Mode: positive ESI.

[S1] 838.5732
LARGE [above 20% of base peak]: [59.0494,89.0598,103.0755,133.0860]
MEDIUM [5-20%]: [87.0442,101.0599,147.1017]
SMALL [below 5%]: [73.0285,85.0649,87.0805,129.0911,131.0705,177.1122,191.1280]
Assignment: Small ions: 103.0755 C5H11O2+, 101.0599 C5H9O2+, 89.0598 C4H9O2+, 87.0442 C4H7O2+, 59.0494 C3H7O+. Observed at 1020 s.

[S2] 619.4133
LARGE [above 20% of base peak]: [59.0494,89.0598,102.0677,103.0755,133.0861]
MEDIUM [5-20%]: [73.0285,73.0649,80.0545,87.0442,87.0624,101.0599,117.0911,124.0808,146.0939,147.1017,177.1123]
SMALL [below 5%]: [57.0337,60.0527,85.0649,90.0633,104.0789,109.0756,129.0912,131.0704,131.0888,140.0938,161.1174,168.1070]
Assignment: Ion C28H60NO13+, likely [M+NH4]+ of C28H56O13; structure open. The selected precursor is its M+1 isotope peak. Observed at 1007 s.

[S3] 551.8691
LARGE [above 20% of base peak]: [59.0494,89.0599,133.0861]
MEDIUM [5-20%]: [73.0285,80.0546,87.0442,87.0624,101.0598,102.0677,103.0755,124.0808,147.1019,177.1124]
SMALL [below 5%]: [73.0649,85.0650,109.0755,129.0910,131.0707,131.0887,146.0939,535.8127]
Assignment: Small ions: 147.1019 C7H15O3+, 133.0861 C6H13O3+, 103.0755 C5H11O2+, 89.0599 C4H9O2+, 87.0442 C4H7O2+, 73.0285 C3H5O2+, 59.0494 C3H7O+. Observed at 1022 s.

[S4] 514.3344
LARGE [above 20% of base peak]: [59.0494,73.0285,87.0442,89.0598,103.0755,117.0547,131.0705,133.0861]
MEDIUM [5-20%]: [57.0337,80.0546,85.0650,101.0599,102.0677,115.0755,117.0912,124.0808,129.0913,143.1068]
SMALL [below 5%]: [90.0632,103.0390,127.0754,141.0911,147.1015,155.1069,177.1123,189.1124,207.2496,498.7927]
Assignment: Small ions: 133.0861 C6H13O3+, 131.0705 C6H11O3+, 129.0913 C7H13O2+, 117.0912 C6H13O2+, 117.0547 C5H9O3+, 115.0755 C6H11O2+, 103.0755 C5H11O2+, 101.0599 C5H9O2+, 89.0598 C4H9O2+, 87.0442 C4H7O2+, 85.0650 C5H9O+, 73.0285 C3H5O2+, 59.0494 C3H7O+, 57.0337 C3H5O+. Observed at 1022 s.

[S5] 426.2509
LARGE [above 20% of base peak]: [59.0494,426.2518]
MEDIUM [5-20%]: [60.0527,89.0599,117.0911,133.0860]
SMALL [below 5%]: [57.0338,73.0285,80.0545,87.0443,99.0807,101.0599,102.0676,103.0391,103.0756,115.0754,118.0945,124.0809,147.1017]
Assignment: Small ions: 117.0911 C6H13O2+, 89.0599 C4H9O2+, 87.0443 C4H7O2+, 73.0285 C3H5O2+, 59.0494 C3H7O+, 57.0338 C3H5O+. Formula candidates: C22H36NO7+ (81% of fragment height). Observed at 1010 s.

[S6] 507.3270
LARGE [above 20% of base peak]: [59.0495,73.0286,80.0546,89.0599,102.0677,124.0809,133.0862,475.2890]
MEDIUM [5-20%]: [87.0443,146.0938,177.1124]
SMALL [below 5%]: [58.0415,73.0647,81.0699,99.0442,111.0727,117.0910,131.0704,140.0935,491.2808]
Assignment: Small ions: 133.0862 C6H13O3+, 89.0599 C4H9O2+, 87.0443 C4H7O2+, 73.0286 C3H5O2+, 59.0495 C3H7O+. Observed at 993 s.

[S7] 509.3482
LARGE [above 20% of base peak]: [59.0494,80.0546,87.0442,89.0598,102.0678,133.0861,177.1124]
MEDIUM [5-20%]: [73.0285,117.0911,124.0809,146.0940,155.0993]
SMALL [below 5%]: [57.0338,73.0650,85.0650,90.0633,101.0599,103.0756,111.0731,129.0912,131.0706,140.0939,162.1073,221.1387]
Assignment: Small ions: 133.0861 C6H13O3+, 117.0911 C6H13O2+, 89.0598 C4H9O2+, 87.0442 C4H7O2+, 73.0285 C3H5O2+, 59.0494 C3H7O+. Formula candidates: C29H49O7+ (79% of fragment height). Observed at 1017 s.

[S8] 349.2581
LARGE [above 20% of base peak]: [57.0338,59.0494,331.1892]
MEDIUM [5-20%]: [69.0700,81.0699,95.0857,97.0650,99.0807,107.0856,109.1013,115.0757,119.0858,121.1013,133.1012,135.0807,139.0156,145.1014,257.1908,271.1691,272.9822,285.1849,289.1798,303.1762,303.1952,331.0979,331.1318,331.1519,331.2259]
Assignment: Composition C18H37O6+; not identified further. This scan alone may not settle the call. Observed at 1051 s.
Peak assignments: 57.0338 = C3H5O+; 59.0494 = C3H7O+; 69.0700 = C5H9+; 81.0699 = C6H9+; 95.0857 = C7H11+; 97.0650 = C6H9O+; 99.0807 = C6H11O+; 107.0856 = C8H11+; 109.1013 = C8H13+; 115.0757 = C6H11O2+; 119.0858 = C9H11+; 121.1013 = C9H13+; 133.1012 = C10H13+; 135.0807 = C9H11O+; 145.1014 = C11H13+

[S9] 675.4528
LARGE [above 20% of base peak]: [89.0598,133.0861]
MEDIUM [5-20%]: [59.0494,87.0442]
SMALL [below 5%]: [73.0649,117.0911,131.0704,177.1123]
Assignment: Small ions: 89.0598 C4H9O2+, 87.0442 C4H7O2+, 59.0494 C3H7O+. Formula candidates: C32H67O14+ (100% of fragment height). Observed at 1006 s.

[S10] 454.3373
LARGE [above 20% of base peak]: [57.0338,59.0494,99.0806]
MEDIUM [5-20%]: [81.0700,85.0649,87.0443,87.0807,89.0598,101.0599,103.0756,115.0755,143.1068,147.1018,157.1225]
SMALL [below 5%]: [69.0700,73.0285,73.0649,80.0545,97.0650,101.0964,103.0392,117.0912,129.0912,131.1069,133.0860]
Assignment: Ion C22H48NO8+, likely [M+NH4]+ of C22H44O8; structure open. Likely class: Organooxygen compounds. Observed at 1051 s.
Peak assignments: 57.0338 = C3H5O+; 59.0494 = C3H7O+; 81.0700 = C6H9+; 85.0649 = C5H9O+; 87.0443 = C4H7O2+; 87.0807 = C5H11O+; 89.0598 = C4H9O2+; 99.0806 = C6H11O+; 101.0599 = C5H9O2+; 103.0756 = C5H11O2+; 115.0755 = C6H11O2+; 143.1068 = C8H15O2+; 147.1018 = C7H15O3+; 157.1225 = C9H17O2+

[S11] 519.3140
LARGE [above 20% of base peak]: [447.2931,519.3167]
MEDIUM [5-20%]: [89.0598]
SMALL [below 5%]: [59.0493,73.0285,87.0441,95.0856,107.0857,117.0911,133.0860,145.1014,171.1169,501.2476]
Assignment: Ion formula probably C24H48NaO10+. Observed at 1057 s.
Peak assignments: 59.0493 = C3H7O+; 89.0598 = C4H9O2+; 133.0860 = C6H13O3+; 447.2931 = C21H44NaO8+ (C3H4O2 lost); 519.3167 = C24H48NaO10+ precursor

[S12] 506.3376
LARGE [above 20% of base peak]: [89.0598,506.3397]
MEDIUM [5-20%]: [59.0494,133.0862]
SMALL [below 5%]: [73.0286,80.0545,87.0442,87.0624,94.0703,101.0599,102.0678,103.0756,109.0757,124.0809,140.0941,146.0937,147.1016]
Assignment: Small ions: 133.0862 C6H13O3+, 109.0757 C6H9N2+, 103.0756 C5H11O2+, 101.0599 C5H9O2+, 89.0598 C4H9O2+, 87.0442 C4H7O2+, 73.0286 C3H5O2+, 59.0494 C3H7O+. Observed at 1041 s.

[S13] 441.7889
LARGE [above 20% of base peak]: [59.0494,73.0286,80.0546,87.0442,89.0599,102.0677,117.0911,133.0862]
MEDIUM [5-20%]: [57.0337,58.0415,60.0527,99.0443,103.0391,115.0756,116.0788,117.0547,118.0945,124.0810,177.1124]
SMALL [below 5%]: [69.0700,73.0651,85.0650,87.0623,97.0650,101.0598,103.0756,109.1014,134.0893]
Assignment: Small ions: 133.0862 C6H13O3+, 117.0547 C5H9O3+, 115.0756 C6H11O2+, 103.0391 C4H7O3+, 99.0443 C5H7O2+, 89.0599 C4H9O2+, 87.0442 C4H7O2+, 73.0286 C3H5O2+, 59.0494 C3H7O+, 57.0337 C3H5O+. Observed at 991 s.

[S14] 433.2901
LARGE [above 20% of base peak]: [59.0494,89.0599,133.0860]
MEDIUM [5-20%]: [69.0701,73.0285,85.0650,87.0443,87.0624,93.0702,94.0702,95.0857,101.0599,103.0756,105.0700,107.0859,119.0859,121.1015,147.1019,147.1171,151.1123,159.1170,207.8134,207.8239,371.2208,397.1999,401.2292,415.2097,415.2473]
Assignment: Small ions: 159.1170 C12H15+, 151.1123 C10H15O+, 147.1171 C11H15+, 147.1019 C7H15O3+, 121.1015 C9H13+, 119.0859 C9H11+, 107.0859 C8H11+, 105.0700 C8H9+, 103.0756 C5H11O2+, 101.0599 C5H9O2+, 95.0857 C7H11+, 93.0702 C7H9+, 89.0599 C4H9O2+, 87.0443 C4H7O2+, 85.0650 C5H9O+, 73.0285 C3H5O2+, 69.0701 C5H9+, 59.0494 C3H7O+. Formula candidates: C21H41N2O7+ (80% of fragment height). Observed at 1014 s.

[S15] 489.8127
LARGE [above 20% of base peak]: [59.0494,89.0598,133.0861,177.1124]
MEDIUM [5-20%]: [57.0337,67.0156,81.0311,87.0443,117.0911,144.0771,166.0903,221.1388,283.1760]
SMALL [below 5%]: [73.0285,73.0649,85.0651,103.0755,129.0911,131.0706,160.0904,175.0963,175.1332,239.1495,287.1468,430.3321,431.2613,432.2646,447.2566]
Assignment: Small ions: 133.0861 C6H13O3+, 89.0598 C4H9O2+, 87.0443 C4H7O2+, 59.0494 C3H7O+, 57.0337 C3H5O+. Observed at 1021 s.

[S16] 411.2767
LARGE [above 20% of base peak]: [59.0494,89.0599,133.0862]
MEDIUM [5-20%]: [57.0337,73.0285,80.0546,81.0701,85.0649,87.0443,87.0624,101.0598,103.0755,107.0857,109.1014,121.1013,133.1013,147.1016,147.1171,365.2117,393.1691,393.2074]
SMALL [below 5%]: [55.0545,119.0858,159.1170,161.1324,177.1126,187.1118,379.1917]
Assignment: Small ions: 147.1171 C11H15+, 133.1013 C10H13+, 133.0862 C6H13O3+, 121.1013 C9H13+, 109.1014 C8H13+, 107.0857 C8H11+, 103.0755 C5H11O2+, 101.0598 C5H9O2+, 89.0599 C4H9O2+, 87.0443 C4H7O2+, 85.0649 C5H9O+, 81.0701 C6H9+, 73.0285 C3H5O2+, 59.0494 C3H7O+, 57.0337 C3H5O+. Observed at 1014 s.

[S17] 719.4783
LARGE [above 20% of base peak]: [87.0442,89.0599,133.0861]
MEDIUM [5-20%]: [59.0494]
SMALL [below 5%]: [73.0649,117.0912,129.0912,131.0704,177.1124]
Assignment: Small ions: 133.0861 C6H13O3+, 89.0599 C4H9O2+, 87.0442 C4H7O2+, 59.0494 C3H7O+. Formula candidates: C34H71O15+ (100% of fragment height). Observed at 1007 s.

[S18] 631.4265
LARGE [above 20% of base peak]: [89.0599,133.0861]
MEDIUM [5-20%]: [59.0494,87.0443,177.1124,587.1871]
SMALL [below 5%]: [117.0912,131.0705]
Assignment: Tentatively CCCCCCOCCOCCOCCOCCOCCOCCOCCOCCOCCOCCOCCOCCO (C30H62O13, [M+H]+). Likely class: Organooxygen compounds. Observed at 1001 s.
Peak assignments: 59.0494 = C3H7O+; 87.0443 = C4H7O2+; 89.0599 = C4H9O2+; 133.0861 = C6H13O3+; 177.1124 = C8H17O4+
Possible structures for C30H62O13 [M+H]+ (probability): CCCCCCOCCOCCOCCOCCOCCOCCOCCOCCOCCOCCOCCOCCO, p=51%; other, p=49%

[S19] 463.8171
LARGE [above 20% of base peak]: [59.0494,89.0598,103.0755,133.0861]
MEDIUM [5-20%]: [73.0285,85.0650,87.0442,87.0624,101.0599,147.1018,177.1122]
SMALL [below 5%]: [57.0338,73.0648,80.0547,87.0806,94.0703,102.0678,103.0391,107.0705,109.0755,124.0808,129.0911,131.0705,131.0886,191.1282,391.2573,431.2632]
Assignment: Small ions: 147.1018 C7H15O3+, 103.0755 C5H11O2+, 101.0599 C5H9O2+, 89.0598 C4H9O2+, 87.0442 C4H7O2+, 85.0650 C5H9O+, 73.0285 C3H5O2+, 59.0494 C3H7O+. Observed at 1014 s.

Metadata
Acquired on: Q Exactive HF
Sample: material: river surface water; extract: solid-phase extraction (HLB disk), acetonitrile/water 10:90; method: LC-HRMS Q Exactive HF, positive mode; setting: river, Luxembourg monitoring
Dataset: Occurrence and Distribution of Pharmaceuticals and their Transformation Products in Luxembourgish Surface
